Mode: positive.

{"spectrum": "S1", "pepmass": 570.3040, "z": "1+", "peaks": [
  {"moz": 89.0596, "RelativeIntensity": 32},
  {"moz": 98.0600, "RelativeIntensity": 40, "ion": "C5H8NO+"},
  {"moz": 133.0861, "RelativeIntensity": 19},
  {"moz": 154.0863, "RelativeIntensity": 21, "ion": "C8H12NO2+"},
  {"moz": 154.1593, "RelativeIntensity": 24, "ion": "C10H20N+"},
  {"moz": 378.2428, "RelativeIntensity": 38, "ion": "C25H32NO2+"},
  {"moz": 380.2586, "RelativeIntensity": 17, "ion": "C25H34NO2+"},
  {"moz": 396.2170, "RelativeIntensity": 50, "ion": "C24H30NO4+"},
  {"moz": 422.2692, "RelativeIntensity": 31, "ion": "C27H36NO3+"},
  {"moz": 444.2768, "RelativeIntensity": 21},
  {"moz": 446.2563, "RelativeIntensity": 49},
  {"moz": 466.2584, "RelativeIntensity": 100},
  {"moz": 482.2328, "RelativeIntensity": 34},
  {"moz": 570.3066, "RelativeIntensity": 62, "ion": "C30H45NNaO8+ precursor"}
]}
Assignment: Tentative composition C30H45NNaO8+. This ion alone may not settle the call. Observed at 8.9 min.

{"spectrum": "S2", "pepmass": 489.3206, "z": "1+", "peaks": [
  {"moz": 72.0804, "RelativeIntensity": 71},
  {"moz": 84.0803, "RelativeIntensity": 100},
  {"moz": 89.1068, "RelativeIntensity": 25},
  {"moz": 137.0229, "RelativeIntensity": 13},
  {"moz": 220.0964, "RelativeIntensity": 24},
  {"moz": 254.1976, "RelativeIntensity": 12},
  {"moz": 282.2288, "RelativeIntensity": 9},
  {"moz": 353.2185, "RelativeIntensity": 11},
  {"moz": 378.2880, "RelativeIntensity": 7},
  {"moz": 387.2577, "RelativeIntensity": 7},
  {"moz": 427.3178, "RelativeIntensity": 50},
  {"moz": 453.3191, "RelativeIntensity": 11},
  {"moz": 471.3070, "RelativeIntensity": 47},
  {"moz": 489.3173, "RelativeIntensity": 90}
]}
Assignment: Low-mass fragments fit 89.1068 C4H13N2+, 84.0803 C5H10N+, 72.0804 C4H10N+. Formula: undetermined. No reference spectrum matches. Observed at 8.9 min.

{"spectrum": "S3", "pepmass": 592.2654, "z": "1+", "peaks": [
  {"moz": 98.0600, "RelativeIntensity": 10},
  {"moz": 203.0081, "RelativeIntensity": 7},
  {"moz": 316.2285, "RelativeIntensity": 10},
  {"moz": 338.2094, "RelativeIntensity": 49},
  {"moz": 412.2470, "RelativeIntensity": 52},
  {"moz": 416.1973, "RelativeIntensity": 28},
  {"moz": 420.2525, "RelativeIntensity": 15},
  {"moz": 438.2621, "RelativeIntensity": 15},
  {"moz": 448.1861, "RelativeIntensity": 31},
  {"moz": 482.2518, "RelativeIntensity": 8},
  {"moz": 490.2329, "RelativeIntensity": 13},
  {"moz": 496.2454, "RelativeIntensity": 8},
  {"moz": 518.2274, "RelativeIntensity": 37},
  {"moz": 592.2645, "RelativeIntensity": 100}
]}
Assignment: Low-mass fragments fit 98.0600 C5H8NO+. Candidate ion formulas, none certain: C28H44NNaO9P+ (score 0.08, explains 100%). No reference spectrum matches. Observed at 9.0 min.

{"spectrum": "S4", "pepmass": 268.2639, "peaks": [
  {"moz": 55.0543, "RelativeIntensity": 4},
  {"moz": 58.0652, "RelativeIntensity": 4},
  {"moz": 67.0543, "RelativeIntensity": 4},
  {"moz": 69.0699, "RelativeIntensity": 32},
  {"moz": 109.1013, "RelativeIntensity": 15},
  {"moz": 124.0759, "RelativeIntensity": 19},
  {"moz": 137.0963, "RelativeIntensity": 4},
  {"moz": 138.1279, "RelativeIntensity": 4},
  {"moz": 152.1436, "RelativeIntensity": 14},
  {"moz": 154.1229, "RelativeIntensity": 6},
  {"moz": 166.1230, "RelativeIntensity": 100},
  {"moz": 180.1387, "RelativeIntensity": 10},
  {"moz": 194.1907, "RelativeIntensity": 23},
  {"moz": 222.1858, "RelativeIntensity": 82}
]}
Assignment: Ion formula C17H34NO+; adduct and structure open. A better scan would help confirm this. Much of the strong signal is not assigned to this ion. Observed at 8.9 min.

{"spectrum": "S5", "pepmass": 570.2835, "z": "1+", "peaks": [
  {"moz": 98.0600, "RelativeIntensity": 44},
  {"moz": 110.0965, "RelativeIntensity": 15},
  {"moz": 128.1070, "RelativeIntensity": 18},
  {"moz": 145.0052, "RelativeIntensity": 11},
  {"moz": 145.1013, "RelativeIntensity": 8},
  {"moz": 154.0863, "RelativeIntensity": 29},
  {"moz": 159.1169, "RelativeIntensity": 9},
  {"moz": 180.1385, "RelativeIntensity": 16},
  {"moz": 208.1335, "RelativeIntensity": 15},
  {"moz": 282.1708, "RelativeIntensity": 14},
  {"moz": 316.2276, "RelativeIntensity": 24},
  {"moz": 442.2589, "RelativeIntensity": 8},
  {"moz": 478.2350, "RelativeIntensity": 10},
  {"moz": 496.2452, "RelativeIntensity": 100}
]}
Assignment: Candidate ion formulas, none certain: C28H45NO9P+ (score 0.65, explains 100%). Assuming C28H45NO9P+: peaks explained: 496.2452 C25H39NO7P+, 478.2350 C25H37NO6P+, 442.2589 C26H36NO5+, 316.2276 C20H30NO2+, 282.1708 C15H24NO4+, 208.1335 C12H18NO2+, 180.1385 C11H18NO+, 159.1169 C12H15+, 154.0863 C8H12NO2+, 145.1013 C11H13+, 145.0052 C5H6O3P+, 128.1070 C7H14NO+, 110.0965 C7H12N+, 98.0600 C5H8NO+. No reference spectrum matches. Observed at 9.0 min.

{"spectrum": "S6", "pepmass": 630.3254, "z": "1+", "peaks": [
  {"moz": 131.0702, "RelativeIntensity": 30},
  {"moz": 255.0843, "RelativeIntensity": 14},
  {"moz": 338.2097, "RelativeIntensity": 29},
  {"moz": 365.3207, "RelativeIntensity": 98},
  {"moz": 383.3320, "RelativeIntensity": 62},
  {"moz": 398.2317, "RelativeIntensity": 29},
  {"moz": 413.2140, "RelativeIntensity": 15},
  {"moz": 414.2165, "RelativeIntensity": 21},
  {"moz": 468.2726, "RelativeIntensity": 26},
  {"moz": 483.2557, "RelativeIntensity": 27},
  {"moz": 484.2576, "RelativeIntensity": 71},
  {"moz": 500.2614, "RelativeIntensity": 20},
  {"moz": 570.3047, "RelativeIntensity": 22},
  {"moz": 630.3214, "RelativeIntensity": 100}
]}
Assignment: Neutral losses: C2H4O2 to 570.3047, C6H10O5 to 468.2726. Low-mass fragments fit 131.0702 C6H11O3+. Formula: undetermined. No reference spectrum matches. Observed at 8.8 min.

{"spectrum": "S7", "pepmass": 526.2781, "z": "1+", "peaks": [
  {"moz": 89.0595, "RelativeIntensity": 38},
  {"moz": 98.0599, "RelativeIntensity": 26, "ion": "C5H8NO+"},
  {"moz": 111.0439, "RelativeIntensity": 8, "ion": "C6H7O2+"},
  {"moz": 133.0859, "RelativeIntensity": 24},
  {"moz": 154.0863, "RelativeIntensity": 13, "ion": "C8H12NO2+"},
  {"moz": 320.2228, "RelativeIntensity": 9, "ion": "C19H30NO3+"},
  {"moz": 327.2024, "RelativeIntensity": 17},
  {"moz": 340.1896, "RelativeIntensity": 19, "ion": "C19H27NNaO3+"},
  {"moz": 342.2053, "RelativeIntensity": 21},
  {"moz": 355.2652, "RelativeIntensity": 8},
  {"moz": 382.2000, "RelativeIntensity": 7, "ion": "C21H29NNaO4+"},
  {"moz": 452.2425, "RelativeIntensity": 100},
  {"moz": 466.2968, "RelativeIntensity": 29},
  {"moz": 526.2794, "RelativeIntensity": 93, "ion": "C28H41NNaO7+ precursor"}
]}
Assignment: Tentative composition C28H41NNaO7+. This ion alone may not settle the call. Observed at 8.9 min.

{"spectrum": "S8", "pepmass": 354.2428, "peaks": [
  {"moz": 69.0334, "RelativeIntensity": 14, "ion": "C4H5O+"},
  {"moz": 69.0698, "RelativeIntensity": 15, "ion": "C5H9+"},
  {"moz": 72.0808, "RelativeIntensity": 12, "ion": "C4H10N+"},
  {"moz": 81.0698, "RelativeIntensity": 18, "ion": "C6H9+"},
  {"moz": 86.0965, "RelativeIntensity": 18, "ion": "C5H12N+"},
  {"moz": 91.0542, "RelativeIntensity": 16, "ion": "C7H7+"},
  {"moz": 93.0701, "RelativeIntensity": 13, "ion": "C7H9+"},
  {"moz": 95.0857, "RelativeIntensity": 12, "ion": "C7H11+"},
  {"moz": 140.1438, "RelativeIntensity": 26, "ion": "C9H18N+"},
  {"moz": 145.0859, "RelativeIntensity": 15},
  {"moz": 186.1494, "RelativeIntensity": 64, "ion": "C10H20NO2+"},
  {"moz": 228.1755, "RelativeIntensity": 35, "ion": "C16H22N+"},
  {"moz": 240.1758, "RelativeIntensity": 51, "ion": "C17H22N+"},
  {"moz": 354.2442, "RelativeIntensity": 100, "ion": "C23H32NO2+ precursor"}
]}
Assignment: Tentative composition C23H32NO2+. Observed at 8.9 min.

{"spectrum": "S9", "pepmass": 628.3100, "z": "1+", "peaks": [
  {"moz": 84.0806, "RelativeIntensity": 5, "ion": "C5H10N+"},
  {"moz": 89.0597, "RelativeIntensity": 9, "ion": "C4H9O2+"},
  {"moz": 98.0601, "RelativeIntensity": 7, "ion": "C5H8NO+"},
  {"moz": 133.0862, "RelativeIntensity": 6, "ion": "C6H13O3+"},
  {"moz": 324.1938, "RelativeIntensity": 8, "ion": "C19H27NNaO2+"},
  {"moz": 340.1889, "RelativeIntensity": 8, "ion": "C19H27NNaO3+"},
  {"moz": 394.2360, "RelativeIntensity": 25, "ion": "C23H33NNaO3+"},
  {"moz": 396.2520, "RelativeIntensity": 7, "ion": "C23H35NNaO3+"},
  {"moz": 412.2100, "RelativeIntensity": 43, "ion": "C22H31NNaO5+"},
  {"moz": 420.2517, "RelativeIntensity": 9, "ion": "C25H35NNaO3+"},
  {"moz": 438.2621, "RelativeIntensity": 17, "ion": "C25H37NNaO4+"},
  {"moz": 460.2691, "RelativeIntensity": 15, "ion": "C26H38NO6+"},
  {"moz": 482.2513, "RelativeIntensity": 100, "ion": "C26H37NNaO6+"},
  {"moz": 628.3087, "RelativeIntensity": 29, "ion": "C32H47NNaO10+ precursor"}
]}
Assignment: Tentative composition C32H47NNaO10+. This ion alone may not settle the call. Observed at 8.9 min.

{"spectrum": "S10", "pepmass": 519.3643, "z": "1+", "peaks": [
  {"moz": 70.0648, "RelativeIntensity": 34, "ion": "C4H8N+"},
  {"moz": 96.0440, "RelativeIntensity": 29, "ion": "C5H6NO+"},
  {"moz": 114.0546, "RelativeIntensity": 40, "ion": "C5H8NO2+"},
  {"moz": 115.0863, "RelativeIntensity": 43, "ion": "C5H11N2O+"},
  {"moz": 116.0703, "RelativeIntensity": 32, "ion": "C5H10NO2+"},
  {"moz": 148.0753, "RelativeIntensity": 21, "ion": "C9H10NO+"},
  {"moz": 150.0908, "RelativeIntensity": 23, "ion": "C9H12NO+"},
  {"moz": 165.1019, "RelativeIntensity": 18, "ion": "C9H13N2O+"},
  {"moz": 174.1275, "RelativeIntensity": 34, "ion": "C12H16N+"},
  {"moz": 211.1076, "RelativeIntensity": 61, "ion": "C10H15N2O3+"},
  {"moz": 213.1385, "RelativeIntensity": 20, "ion": "C14H17N2+"},
  {"moz": 360.2074, "RelativeIntensity": 31},
  {"moz": 465.3325, "RelativeIntensity": 100, "ion": "C26H45N2O5+"},
  {"moz": 519.3625, "RelativeIntensity": 19, "ion": "C26H51N2O8+ precursor"}
]}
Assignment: C26H51N2O8+; most likely C26H50N2O8 as [M+H]+. No structure assigned. Observed at 8.9 min.

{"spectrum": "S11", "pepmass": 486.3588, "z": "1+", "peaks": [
  {"moz": 72.0808, "RelativeIntensity": 11, "ion": "C4H10N+"},
  {"moz": 84.0808, "RelativeIntensity": 11, "ion": "C5H10N+"},
  {"moz": 86.0964, "RelativeIntensity": 32, "ion": "C5H12N+"},
  {"moz": 87.0443, "RelativeIntensity": 10, "ion": "C4H7O2+"},
  {"moz": 89.0596, "RelativeIntensity": 100},
  {"moz": 91.0545, "RelativeIntensity": 13, "ion": "C7H7+"},
  {"moz": 132.1020, "RelativeIntensity": 33, "ion": "C6H14NO2+"},
  {"moz": 133.0860, "RelativeIntensity": 46},
  {"moz": 137.0235, "RelativeIntensity": 12, "ion": "C7H5O3+"},
  {"moz": 209.1336, "RelativeIntensity": 13, "ion": "C16H17+"},
  {"moz": 227.1438, "RelativeIntensity": 10, "ion": "C16H19O+"},
  {"moz": 238.1596, "RelativeIntensity": 17, "ion": "C17H20N+"},
  {"moz": 319.2446, "RelativeIntensity": 12},
  {"moz": 337.2537, "RelativeIntensity": 26, "ion": "C24H33O+"}
]}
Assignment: Likely Ile-CA, CCC(C)C(NC(=O)CCC(C)C1CCC2C3C(O)CC4CC(O)CCC4(C)C3CC(O)C12C)C(=O)O or a close isomer (C30H51NO6, [M+H-2H2O]+). Observed at 8.9 min.

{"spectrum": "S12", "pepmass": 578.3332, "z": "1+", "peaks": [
  {"moz": 95.0487, "RelativeIntensity": 3},
  {"moz": 98.0596, "RelativeIntensity": 32, "ion": "C5H8NO+"},
  {"moz": 110.0960, "RelativeIntensity": 5, "ion": "C7H12N+"},
  {"moz": 128.1065, "RelativeIntensity": 5, "ion": "C7H14NO+"},
  {"moz": 133.1005, "RelativeIntensity": 3},
  {"moz": 150.0908, "RelativeIntensity": 4, "ion": "C9H12NO+"},
  {"moz": 154.0859, "RelativeIntensity": 17, "ion": "C8H12NO2+"},
  {"moz": 208.1326, "RelativeIntensity": 8, "ion": "C12H18NO2+"},
  {"moz": 310.2011, "RelativeIntensity": 5, "ion": "C17H28NO4+"},
  {"moz": 318.2065, "RelativeIntensity": 7, "ion": "C19H28NO3+"},
  {"moz": 446.2532, "RelativeIntensity": 4},
  {"moz": 458.2536, "RelativeIntensity": 9, "ion": "C26H36NO6+"},
  {"moz": 476.2637, "RelativeIntensity": 100, "ion": "C26H38NO7+"},
  {"moz": 578.3383, "RelativeIntensity": 4, "ion": "C31H48NO9+ precursor"}
]}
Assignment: C31H48NO9+; most likely C31H47NO9 as [M+H]+. No structure assigned. Observed at 9.0 min.

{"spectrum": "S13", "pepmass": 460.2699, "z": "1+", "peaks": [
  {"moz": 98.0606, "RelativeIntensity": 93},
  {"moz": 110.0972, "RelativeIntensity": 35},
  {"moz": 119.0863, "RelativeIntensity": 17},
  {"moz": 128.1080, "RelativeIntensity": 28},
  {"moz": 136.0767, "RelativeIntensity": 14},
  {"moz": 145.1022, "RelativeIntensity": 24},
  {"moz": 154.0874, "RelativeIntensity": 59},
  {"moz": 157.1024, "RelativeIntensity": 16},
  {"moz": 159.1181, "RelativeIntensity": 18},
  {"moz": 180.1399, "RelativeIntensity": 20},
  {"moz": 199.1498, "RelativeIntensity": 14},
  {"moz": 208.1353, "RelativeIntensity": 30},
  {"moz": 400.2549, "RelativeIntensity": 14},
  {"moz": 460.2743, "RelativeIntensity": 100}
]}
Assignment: Low-mass fragments fit 98.0606 C5H8NO+. Formula: undetermined. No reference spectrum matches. Observed at 8.9 min.

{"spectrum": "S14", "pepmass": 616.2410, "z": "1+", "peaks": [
  {"moz": 84.0807, "RelativeIntensity": 31, "ion": "C5H10N+"},
  {"moz": 121.0283, "RelativeIntensity": 43, "ion": "C7H5O2+"},
  {"moz": 215.0816, "RelativeIntensity": 18, "ion": "C12H11N2O2+"},
  {"moz": 232.1082, "RelativeIntensity": 8, "ion": "C12H14N3O2+"},
  {"moz": 281.0558, "RelativeIntensity": 15, "ion": "C15H9N2O4+"},
  {"moz": 309.1239, "RelativeIntensity": 17, "ion": "C18H17N2O3+"},
  {"moz": 334.1185, "RelativeIntensity": 12, "ion": "C19H16N3O3+"},
  {"moz": 335.1024, "RelativeIntensity": 94, "ion": "C19H15N2O4+"},
  {"moz": 352.1290, "RelativeIntensity": 35, "ion": "C19H18N3O4+"},
  {"moz": 364.1289, "RelativeIntensity": 67, "ion": "C20H18N3O4+"},
  {"moz": 435.2022, "RelativeIntensity": 35},
  {"moz": 480.2233, "RelativeIntensity": 100, "ion": "C25H30N5O5+"},
  {"moz": 599.2136, "RelativeIntensity": 9, "ion": "C32H31N4O8+"},
  {"moz": 616.2382, "RelativeIntensity": 29, "ion": "C32H34N5O8+ precursor"}
]}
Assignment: Tentative composition C32H34N5O8+. Observed at 9.0 min.

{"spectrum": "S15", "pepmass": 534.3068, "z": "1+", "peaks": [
  {"moz": 98.0601, "RelativeIntensity": 33, "ion": "C5H8NO+"},
  {"moz": 99.0442, "RelativeIntensity": 6, "ion": "C5H7O2+"},
  {"moz": 110.0966, "RelativeIntensity": 15, "ion": "C7H12N+"},
  {"moz": 128.1071, "RelativeIntensity": 18, "ion": "C7H14NO+"},
  {"moz": 145.1014, "RelativeIntensity": 9, "ion": "C11H13+"},
  {"moz": 154.0865, "RelativeIntensity": 28, "ion": "C8H12NO2+"},
  {"moz": 159.1172, "RelativeIntensity": 10, "ion": "C12H15+"},
  {"moz": 180.1387, "RelativeIntensity": 11, "ion": "C11H18NO+"},
  {"moz": 208.1336, "RelativeIntensity": 11, "ion": "C12H18NO2+"},
  {"moz": 282.1714, "RelativeIntensity": 9},
  {"moz": 300.1967, "RelativeIntensity": 7, "ion": "C19H26NO2+"},
  {"moz": 318.2072, "RelativeIntensity": 20, "ion": "C19H28NO3+"},
  {"moz": 442.2596, "RelativeIntensity": 17, "ion": "C26H36NO5+"},
  {"moz": 460.2697, "RelativeIntensity": 100, "ion": "C26H38NO6+"}
]}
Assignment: Tentatively CC(=O)OC(C)C=CC(=O)NC1CC(C)C(CC=C(C)C=CC2CC3(CC(CC(=O)O)O2)OC3C)OC1C or a related isomer (C29H43NO8, [M+H]+). Observed at 8.9 min.
Ranked candidates for C29H43NO8 [M+H]+: CCC(=O)OC(C)C=CC(=O)NC1CC(C)C(CC=C(C)C=CC2CC3(CO3)CC(CC(=O)O)O2)OC1C (in silico), p=7%; CC(=O)OC(C)C=CC(=O)NC1CC(C)C(CC=C(C)C=CC2OC(CC(=O)O)CC3(CO3)C2C)OC1C, p=3%; CC(=O)OC(C)C=CC(=O)NC1CC(C)C(CC=C(C)C=CC2CC3(CC(CC(=O)O)O2)OC3C)OC1C, p=3%; other, p=87%

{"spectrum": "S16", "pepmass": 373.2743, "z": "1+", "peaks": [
  {"moz": 69.0698, "RelativeIntensity": 35, "ion": "C5H9+"},
  {"moz": 81.0698, "RelativeIntensity": 52, "ion": "C6H9+"},
  {"moz": 91.0541, "RelativeIntensity": 52, "ion": "C7H7+"},
  {"moz": 95.0854, "RelativeIntensity": 50, "ion": "C7H11+"},
  {"moz": 105.0698, "RelativeIntensity": 35, "ion": "C8H9+"},
  {"moz": 107.0855, "RelativeIntensity": 43, "ion": "C8H11+"},
  {"moz": 145.1014, "RelativeIntensity": 35, "ion": "C11H13+"},
  {"moz": 147.1169, "RelativeIntensity": 41, "ion": "C11H15+"},
  {"moz": 159.1170, "RelativeIntensity": 43, "ion": "C12H15+"},
  {"moz": 160.1204, "RelativeIntensity": 43},
  {"moz": 178.1594, "RelativeIntensity": 91},
  {"moz": 328.2286, "RelativeIntensity": 41},
  {"moz": 338.2576, "RelativeIntensity": 61},
  {"moz": 356.2678, "RelativeIntensity": 100}
]}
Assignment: Tentative composition C24H37O3+. Observed at 9.0 min.

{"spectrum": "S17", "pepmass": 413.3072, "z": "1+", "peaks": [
  {"moz": 81.0698, "RelativeIntensity": 29, "ion": "C6H9+"},
  {"moz": 95.0854, "RelativeIntensity": 33, "ion": "C7H11+"},
  {"moz": 101.0597, "RelativeIntensity": 37, "ion": "C5H9O2+"},
  {"moz": 113.0961, "RelativeIntensity": 32, "ion": "C7H13O+"},
  {"moz": 145.1013, "RelativeIntensity": 49, "ion": "C11H13+"},
  {"moz": 147.1171, "RelativeIntensity": 29, "ion": "C11H15+"},
  {"moz": 159.1171, "RelativeIntensity": 52, "ion": "C12H15+"},
  {"moz": 180.1752, "RelativeIntensity": 52},
  {"moz": 213.1645, "RelativeIntensity": 48, "ion": "C16H21+"},
  {"moz": 227.1802, "RelativeIntensity": 32, "ion": "C17H23+"},
  {"moz": 241.1958, "RelativeIntensity": 31, "ion": "C18H25+"},
  {"moz": 255.2117, "RelativeIntensity": 30, "ion": "C19H27+"},
  {"moz": 300.1975, "RelativeIntensity": 58},
  {"moz": 413.3073, "RelativeIntensity": 100, "ion": "C27H41O3+ precursor"}
]}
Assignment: Ion formula C27H41O3+; adduct and structure open. Likely class: Steroids and steroid derivatives. Observed at 8.9 min.

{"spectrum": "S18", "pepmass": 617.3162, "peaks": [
  {"moz": 84.0807, "RelativeIntensity": 6, "ion": "C5H10N+"},
  {"moz": 142.0976, "RelativeIntensity": 9, "ion": "C6H12N3O+"},
  {"moz": 265.0706, "RelativeIntensity": 29, "ion": "C13H13O6+"},
  {"moz": 278.0779, "RelativeIntensity": 6, "ion": "C12H12N3O5+"},
  {"moz": 337.1544, "RelativeIntensity": 13, "ion": "C20H21N2O3+"},
  {"moz": 351.1444, "RelativeIntensity": 11, "ion": "C18H23O7+"},
  {"moz": 359.1612, "RelativeIntensity": 9},
  {"moz": 381.1441, "RelativeIntensity": 21},
  {"moz": 455.2177, "RelativeIntensity": 100},
  {"moz": 472.2435, "RelativeIntensity": 41, "ion": "C25H34N3O6+"},
  {"moz": 479.2651, "RelativeIntensity": 11},
  {"moz": 515.2502, "RelativeIntensity": 18},
  {"moz": 574.3127, "RelativeIntensity": 9},
  {"moz": 617.3216, "RelativeIntensity": 22, "ion": "C26H45N6O11+ precursor"}
]}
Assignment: Tentative composition C26H45N6O11+. The call may need more than this one scan. Observed at 9.0 min.

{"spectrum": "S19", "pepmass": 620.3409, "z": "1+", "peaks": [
  {"moz": 259.1452, "RelativeIntensity": 27},
  {"moz": 285.1251, "RelativeIntensity": 33},
  {"moz": 287.1405, "RelativeIntensity": 19},
  {"moz": 313.1923, "RelativeIntensity": 73},
  {"moz": 330.2188, "RelativeIntensity": 98},
  {"moz": 339.1714, "RelativeIntensity": 33},
  {"moz": 354.2052, "RelativeIntensity": 63, "ion": "C20H29NNaO3+"},
  {"moz": 356.1970, "RelativeIntensity": 27, "ion": "C20H29NaO4+•"},
  {"moz": 414.2269, "RelativeIntensity": 40, "ion": "C22H33NNaO5+"},
  {"moz": 470.2884, "RelativeIntensity": 23, "ion": "C26H41NNaO5+"},
  {"moz": 484.2929, "RelativeIntensity": 29},
  {"moz": 542.3107, "RelativeIntensity": 47},
  {"moz": 560.3222, "RelativeIntensity": 89, "ion": "C31H46NO8+"},
  {"moz": 620.3394, "RelativeIntensity": 100, "ion": "C31H51NNaO10+ precursor"}
]}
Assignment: Tentative composition C31H51NNaO10+. Observed at 8.9 min.

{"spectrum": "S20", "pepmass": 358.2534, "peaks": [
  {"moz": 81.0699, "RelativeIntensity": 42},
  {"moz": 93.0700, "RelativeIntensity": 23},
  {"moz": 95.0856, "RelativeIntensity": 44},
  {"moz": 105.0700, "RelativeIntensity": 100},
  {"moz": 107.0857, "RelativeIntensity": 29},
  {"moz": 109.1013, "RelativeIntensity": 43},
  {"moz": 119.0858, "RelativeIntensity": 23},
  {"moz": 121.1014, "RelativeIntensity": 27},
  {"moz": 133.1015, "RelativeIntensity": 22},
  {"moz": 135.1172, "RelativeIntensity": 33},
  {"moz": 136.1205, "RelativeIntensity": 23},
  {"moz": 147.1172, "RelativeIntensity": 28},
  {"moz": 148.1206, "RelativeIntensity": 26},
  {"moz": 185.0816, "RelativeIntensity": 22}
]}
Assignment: Low-mass fragments fit 147.1172 C11H15+, 135.1172 C10H15+, 133.1015 C10H13+, 121.1014 C9H13+, 119.0858 C9H11+, 109.1013 C8H13+, 107.0857 C8H11+, 105.0700 C8H9+, 95.0856 C7H11+, 93.0700 C7H9+, 81.0699 C6H9+. Candidate ion formulas, none certain: C26H32N+ (score 0.28, explains 74%). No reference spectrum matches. Observed at 8.9 min.

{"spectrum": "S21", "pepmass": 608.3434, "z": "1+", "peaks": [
  {"moz": 98.0600, "RelativeIntensity": 82, "ion": "C5H8NO+"},
  {"moz": 110.0964, "RelativeIntensity": 29, "ion": "C7H12N+"},
  {"moz": 128.1069, "RelativeIntensity": 31, "ion": "C7H14NO+"},
  {"moz": 154.0863, "RelativeIntensity": 68, "ion": "C8H12NO2+"},
  {"moz": 159.1170, "RelativeIntensity": 19, "ion": "C12H15+"},
  {"moz": 180.1385, "RelativeIntensity": 28, "ion": "C11H18NO+"},
  {"moz": 208.1334, "RelativeIntensity": 32, "ion": "C12H18NO2+"},
  {"moz": 268.1548, "RelativeIntensity": 29, "ion": "C14H22NO4+"},
  {"moz": 316.2279, "RelativeIntensity": 48, "ion": "C20H30NO2+"},
  {"moz": 442.2597, "RelativeIntensity": 21, "ion": "C26H36NO5+"},
  {"moz": 460.2691, "RelativeIntensity": 21, "ion": "C26H38NO6+"},
  {"moz": 461.2727, "RelativeIntensity": 35},
  {"moz": 462.2758, "RelativeIntensity": 100, "ion": "C30H38O4+•"},
  {"moz": 548.3218, "RelativeIntensity": 94, "ion": "C30H46NO8+"}
]}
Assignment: C32H50NO10+; most likely C32H49NO10 as [M+H]+. No structure assigned. Observed at 8.8 min.

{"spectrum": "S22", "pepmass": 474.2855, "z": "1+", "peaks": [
  {"moz": 98.0601, "RelativeIntensity": 100, "ion": "C5H8NO+"},
  {"moz": 99.0441, "RelativeIntensity": 22, "ion": "C5H7O2+"},
  {"moz": 110.0965, "RelativeIntensity": 46, "ion": "C7H12N+"},
  {"moz": 119.0856, "RelativeIntensity": 25, "ion": "C9H11+"},
  {"moz": 128.1071, "RelativeIntensity": 82, "ion": "C7H14NO+"},
  {"moz": 131.0857, "RelativeIntensity": 24, "ion": "C10H11+"},
  {"moz": 145.1013, "RelativeIntensity": 40, "ion": "C11H13+"},
  {"moz": 154.0864, "RelativeIntensity": 90, "ion": "C8H12NO2+"},
  {"moz": 157.1015, "RelativeIntensity": 26, "ion": "C12H13+"},
  {"moz": 159.1171, "RelativeIntensity": 40, "ion": "C12H15+"},
  {"moz": 180.1387, "RelativeIntensity": 23, "ion": "C11H18NO+"},
  {"moz": 185.1328, "RelativeIntensity": 26, "ion": "C14H17+"},
  {"moz": 199.1485, "RelativeIntensity": 29, "ion": "C15H19+"},
  {"moz": 414.2647, "RelativeIntensity": 89, "ion": "C25H36NO4+"}
]}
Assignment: Tentatively CC(=O)OC(C)C=CC(=O)NC1CC(C)C(CC=C(C)C=CC2OC(C)CC3(CO3)C2O)OC1C or a related isomer (C27H41NO7, [M+H-H2O]+). Observed at 8.9 min.
Ranked candidates: CC(=O)OC(C)C=CC(=O)NC1CC(C)C(CC=C(C)C=CC2OC(C)CC3(CO3)C2O)OC1C as [M+H-H2O]+, p=11%; CC(=O)OC(C)C=CC(=O)NC1CC(C)C(CC=C(C)C=CC2CC3(CO3)CC(C)(O)O2)OC1C as [M+H-H2O]+, p=4%; CC(=O)OC(C)C=CC(=O)NC1CC(C)C(CC=C(C)C=CC2CC3(C=C(C)O2)CO3)OC1C as [M+H]+ (in silico), p=3%; other, p=82%

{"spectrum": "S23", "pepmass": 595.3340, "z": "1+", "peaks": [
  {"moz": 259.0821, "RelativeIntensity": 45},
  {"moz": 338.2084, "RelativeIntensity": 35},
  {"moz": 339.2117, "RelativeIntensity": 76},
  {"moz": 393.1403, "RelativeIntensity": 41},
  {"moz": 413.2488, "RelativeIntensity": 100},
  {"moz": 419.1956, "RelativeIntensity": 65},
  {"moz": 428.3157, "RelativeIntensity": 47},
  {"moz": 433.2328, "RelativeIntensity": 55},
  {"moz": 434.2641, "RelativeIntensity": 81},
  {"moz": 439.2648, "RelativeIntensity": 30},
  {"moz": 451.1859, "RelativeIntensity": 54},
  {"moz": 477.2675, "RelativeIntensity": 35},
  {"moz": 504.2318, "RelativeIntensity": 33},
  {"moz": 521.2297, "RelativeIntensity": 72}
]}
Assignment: Candidate ion formulas, none certain: C29H47N4O9+ (score 0.11, explains 80%). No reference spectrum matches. Observed at 9.0 min.

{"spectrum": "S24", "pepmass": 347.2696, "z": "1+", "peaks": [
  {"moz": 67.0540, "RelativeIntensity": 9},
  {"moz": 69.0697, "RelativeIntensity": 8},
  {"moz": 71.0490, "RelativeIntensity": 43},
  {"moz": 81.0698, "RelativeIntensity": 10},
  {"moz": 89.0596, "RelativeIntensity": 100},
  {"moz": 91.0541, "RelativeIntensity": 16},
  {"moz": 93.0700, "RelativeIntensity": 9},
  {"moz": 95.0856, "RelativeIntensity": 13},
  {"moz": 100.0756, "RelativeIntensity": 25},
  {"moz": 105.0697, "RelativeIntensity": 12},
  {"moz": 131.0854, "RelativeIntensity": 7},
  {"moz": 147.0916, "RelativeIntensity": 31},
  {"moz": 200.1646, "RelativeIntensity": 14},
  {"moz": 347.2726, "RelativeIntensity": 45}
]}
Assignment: Candidate ion formulas, none certain: C21H35N2O2+ (score 0.69, explains 97%). If right, neutral C21H34N2O2, [M+H]+. Assuming C21H35N2O2+: fragments: 200.1646 C11H22NO2+, 147.0916 C9H11N2+, 131.0854 C10H11+, 105.0697 C8H9+, 100.0756 C5H10NO+, 95.0856 C7H11+, 93.0700 C7H9+, 91.0541 C7H7+, 81.0698 C6H9+, 71.0490 C4H7O+, 69.0697 C5H9+, 67.0540 C5H7+. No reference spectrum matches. Observed at 9.0 min.

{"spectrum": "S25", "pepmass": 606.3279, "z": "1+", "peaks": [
  {"moz": 98.0596, "RelativeIntensity": 22, "ion": "C5H8NO+"},
  {"moz": 110.0958, "RelativeIntensity": 10, "ion": "C7H12N+"},
  {"moz": 128.1064, "RelativeIntensity": 9, "ion": "C7H14NO+"},
  {"moz": 142.1218, "RelativeIntensity": 7, "ion": "C8H16NO+"},
  {"moz": 145.1006, "RelativeIntensity": 5, "ion": "C11H13+"},
  {"moz": 154.0858, "RelativeIntensity": 18, "ion": "C8H12NO2+"},
  {"moz": 159.1164, "RelativeIntensity": 7, "ion": "C12H15+"},
  {"moz": 180.1380, "RelativeIntensity": 5, "ion": "C11H18NO+"},
  {"moz": 208.1328, "RelativeIntensity": 10, "ion": "C12H18NO2+"},
  {"moz": 300.1959, "RelativeIntensity": 6, "ion": "C19H26NO2+"},
  {"moz": 318.2059, "RelativeIntensity": 20, "ion": "C19H28NO3+"},
  {"moz": 442.2593, "RelativeIntensity": 14, "ion": "C26H36NO5+"},
  {"moz": 460.2688, "RelativeIntensity": 100, "ion": "C26H38NO6+"},
  {"moz": 570.3790, "RelativeIntensity": 6}
]}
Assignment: Tentative composition C32H48NO10+. Observed at 8.9 min.

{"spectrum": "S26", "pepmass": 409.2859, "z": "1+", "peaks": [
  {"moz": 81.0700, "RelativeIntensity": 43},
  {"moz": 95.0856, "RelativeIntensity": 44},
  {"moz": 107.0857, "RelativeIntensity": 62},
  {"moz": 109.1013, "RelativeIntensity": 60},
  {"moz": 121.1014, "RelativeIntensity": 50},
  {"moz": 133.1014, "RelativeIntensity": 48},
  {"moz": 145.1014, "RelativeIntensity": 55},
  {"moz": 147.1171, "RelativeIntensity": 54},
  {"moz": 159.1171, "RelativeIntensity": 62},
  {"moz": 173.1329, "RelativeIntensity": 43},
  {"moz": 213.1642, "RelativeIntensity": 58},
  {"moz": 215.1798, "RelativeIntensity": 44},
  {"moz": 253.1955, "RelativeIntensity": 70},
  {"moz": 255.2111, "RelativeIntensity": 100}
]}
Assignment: Candidate ion formulas, none certain: C26H37N2O2+ (score 0.64, explains 100%). If right, neutral C26H36N2O2, [M+H]+. Assuming C26H37N2O2+: assigned ions: 255.2111 C19H27+, 253.1955 C19H25+, 215.1798 C16H23+, 213.1642 C16H21+, 173.1329 C13H17+, 159.1171 C12H15+, 147.1171 C11H15+, 145.1014 C11H13+, 133.1014 C10H13+, 121.1014 C9H13+, 109.1013 C8H13+, 107.0857 C8H11+, 95.0856 C7H11+, 81.0700 C6H9+. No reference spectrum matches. Observed at 9.0 min.

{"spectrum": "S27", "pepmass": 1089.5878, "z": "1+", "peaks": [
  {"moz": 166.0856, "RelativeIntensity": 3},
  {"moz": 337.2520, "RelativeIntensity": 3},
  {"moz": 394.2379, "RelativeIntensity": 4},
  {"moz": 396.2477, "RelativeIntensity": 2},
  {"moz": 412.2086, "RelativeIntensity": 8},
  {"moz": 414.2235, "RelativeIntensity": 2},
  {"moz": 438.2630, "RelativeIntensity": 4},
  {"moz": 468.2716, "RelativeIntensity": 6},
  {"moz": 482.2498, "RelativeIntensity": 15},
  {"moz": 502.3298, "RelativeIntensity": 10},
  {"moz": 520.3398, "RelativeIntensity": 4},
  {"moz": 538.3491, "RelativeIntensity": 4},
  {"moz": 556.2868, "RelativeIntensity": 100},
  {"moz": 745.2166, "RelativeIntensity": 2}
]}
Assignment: Ion formula C58H86N2NaO16+; adduct and structure open. This ion alone may not settle the call. Much of the strong signal is not assigned to this ion. Observed at 8.9 min.

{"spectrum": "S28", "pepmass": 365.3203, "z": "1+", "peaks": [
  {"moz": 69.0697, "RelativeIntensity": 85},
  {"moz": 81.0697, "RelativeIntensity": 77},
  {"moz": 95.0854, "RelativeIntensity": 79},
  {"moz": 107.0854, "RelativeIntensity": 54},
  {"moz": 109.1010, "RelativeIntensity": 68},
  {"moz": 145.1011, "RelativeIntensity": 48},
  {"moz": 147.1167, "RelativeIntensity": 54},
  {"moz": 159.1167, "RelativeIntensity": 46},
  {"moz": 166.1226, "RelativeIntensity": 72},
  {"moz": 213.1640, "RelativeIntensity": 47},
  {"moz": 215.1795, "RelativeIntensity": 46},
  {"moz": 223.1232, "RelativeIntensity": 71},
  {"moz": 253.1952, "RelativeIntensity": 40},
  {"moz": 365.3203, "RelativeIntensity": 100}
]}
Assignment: Low-mass fragments fit 159.1167 C12H15+, 147.1167 C11H15+, 145.1011 C11H13+, 109.1010 C8H13+, 107.0854 C8H11+, 95.0854 C7H11+, 81.0697 C6H9+, 69.0697 C5H9+. Formula: undetermined. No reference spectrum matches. Observed at 9.0 min.

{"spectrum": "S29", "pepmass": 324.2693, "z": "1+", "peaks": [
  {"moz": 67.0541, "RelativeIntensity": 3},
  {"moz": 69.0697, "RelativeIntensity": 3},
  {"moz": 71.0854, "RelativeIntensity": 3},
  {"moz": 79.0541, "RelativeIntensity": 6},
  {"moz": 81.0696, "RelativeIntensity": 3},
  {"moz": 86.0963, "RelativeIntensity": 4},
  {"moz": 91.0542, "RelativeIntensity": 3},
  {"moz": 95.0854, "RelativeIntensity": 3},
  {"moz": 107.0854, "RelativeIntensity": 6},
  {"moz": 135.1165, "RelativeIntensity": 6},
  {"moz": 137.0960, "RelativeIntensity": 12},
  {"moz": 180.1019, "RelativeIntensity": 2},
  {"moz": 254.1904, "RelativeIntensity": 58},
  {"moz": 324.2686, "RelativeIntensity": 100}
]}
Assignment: Candidate ion formulas, none certain: C23H34N+ (score 0.80, explains 78%). Assuming C23H34N+: peaks explained: 254.1904 C18H24N+, 135.1165 C10H15+, 107.0854 C8H11+, 95.0854 C7H11+, 91.0542 C7H7+, 86.0963 C5H12N+, 81.0696 C6H9+, 79.0541 C6H7+, 71.0854 C5H11+, 69.0697 C5H9+, 67.0541 C5H7+. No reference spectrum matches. Observed at 9.0 min.

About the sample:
Source: Burkholderia
MS platform: Orbitrap ID-X
Medium: 2S4G
Extract: butanol
Method: Orbitrap ID-X LC-MS/MS
Data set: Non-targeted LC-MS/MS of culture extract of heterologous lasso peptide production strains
